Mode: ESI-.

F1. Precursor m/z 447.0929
59.014	13	C2H3O2-
108.082	3
151.004	6
178.999	3
227.035	33	C13H7O4-
243.029	3	C13H7O5-
255.030	46
256.036	7
271.025	12
284.032	51	C15H8O6-•
285.040	46	C15H9O6-
300.027	23	C15H8O7-•
301.035	21
447.091	100	C21H19O11- (precursor)
Best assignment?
Likely Kaempferol-3-O-glucoside, O=c1c(OC2OC(CO)C(O)C(O)C2O)c(-c2ccc(O)cc2)oc2cc(O)cc(O)c12 or a close isomer (C21H20O11, [M-H]-). Likely class: Flavonoids. Collision energy 27.5.
Ranked candidates for C21H20O11 [M-H]-: Kaempferol-3-O-glucoside, O=c1c(OC2OC(CO)C(O)C(O)C2O)c(-c2ccc(O)cc2)oc2cc(O)cc(O)c12: 0.82 | other: 0.18

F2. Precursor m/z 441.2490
59.014	100	C2H3O2-
61.988	5
71.014	10	C3H3O2-
73.029	4	C3H5O2-
85.029	5	C4H5O2-
101.024	7	C4H5O3-
161.045	5	C6H9O5-
289.181	23	C18H25O3-
399.238	7
What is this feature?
Ion C23H37O8-, likely [M-H]- of C23H38O8; structure open. Collision energy 27.5.

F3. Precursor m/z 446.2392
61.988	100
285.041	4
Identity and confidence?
Tentative formulas, best first: C21H36NO9- (score 0.77, explains 79%). Collision energy 27.5.

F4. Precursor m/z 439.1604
59.014	6	C2H3O2-
96.960	38
122.037	8
149.024	21	C8H5O3-
150.032	52	C8H6O3-•
164.048	6
165.019	24	C8H5O4-
165.056	56	C9H9O3-
180.043	24	C9H8O4-•
195.066	100	C10H11O4-
196.069	4
331.119	8	C18H19O6-
391.140	17	C20H23O8- (CH4O2 lost)
439.162	6	C21H27O10- (precursor)
Which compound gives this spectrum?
Tentatively COc1cc(C(O)C(CO)Oc2c(OC)cc(C(O)C(O)CO)cc2OC)ccc1O (C21H28O10, [M-H]-). Collision energy 27.5.
Ranked candidates for C21H28O10 [M-H]-: COc1cc(C(O)C(CO)Oc2c(OC)cc(C(O)C(O)CO)cc2OC)ccc1O: 0.64 | other: 0.36

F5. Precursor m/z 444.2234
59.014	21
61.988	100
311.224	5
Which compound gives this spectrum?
Tentative formulas, best first: C21H34NO9- (score 0.82, explains 86%). Assuming C21H34NO9-: fragment formulas: 311.224 C18H31O4-, 59.014 C2H3O2-. Collision energy 27.5.

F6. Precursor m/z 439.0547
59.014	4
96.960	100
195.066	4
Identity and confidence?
Tentative formulas, best first: C15H19O13S- (score 0.87, explains 100%). Top candidate: [M-H]- of C15H20O13S. Assuming C15H19O13S-: assigned ions: 195.066 C10H11O4-, 96.960 HO4S-, 59.014 C2H3O2-. Collision energy 27.5.

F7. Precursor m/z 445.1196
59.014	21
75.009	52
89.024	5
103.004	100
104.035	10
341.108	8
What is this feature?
Tentative formulas, best first: C28H17N2O4- (score 0.72, explains 94%); C20H21N4O6S- (score 0.27, explains 100%). Top candidate: [M-H]- of C28H18N2O4. Assuming C28H17N2O4-: fragments: 341.108 C25H13N2-, 103.004 C3H3O4-, 75.009 C2H3O3-, 59.014 C2H3O2-. Collision energy 27.5.

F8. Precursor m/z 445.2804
59.014	100	C2H3O2-
61.988	4
311.223	13	C18H31O4-
Which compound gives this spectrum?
Tentative composition C23H41O8-. Collision energy 27.5.

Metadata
Species named by the depositors: Robinia pseudoacacia
Instrument: Q Exactive
Study: Reference metabolome of Robinia pseudoacacia, several tissues, redundant spectra removed
